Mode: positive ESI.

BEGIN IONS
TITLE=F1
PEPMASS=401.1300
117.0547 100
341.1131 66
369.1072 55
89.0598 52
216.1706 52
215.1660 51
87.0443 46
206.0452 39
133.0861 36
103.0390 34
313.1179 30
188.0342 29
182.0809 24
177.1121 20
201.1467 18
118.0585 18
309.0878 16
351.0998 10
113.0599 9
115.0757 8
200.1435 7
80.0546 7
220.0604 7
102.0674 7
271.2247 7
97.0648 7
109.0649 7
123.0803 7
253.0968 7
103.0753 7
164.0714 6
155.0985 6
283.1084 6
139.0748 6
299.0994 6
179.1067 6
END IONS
Fragments with one fitting formula: 133.0861 C6H13O3+, 117.0547 C5H9O3+, 115.0757 C6H11O2+, 113.0599 C6H9O2+, 109.0649 C7H9O+, 103.0390 C4H7O3+, 89.0598 C4H9O2+, 87.0443 C4H7O2+. It comes off at 341 s.

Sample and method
Species: Pseudo-nitzschia galaxiae
Acquired on: Q-Exactive
Run details: extract: filtered (DOM); material: culture dissolved organic matter
Project: Pseudonitzschia Metabolomes
Keywords: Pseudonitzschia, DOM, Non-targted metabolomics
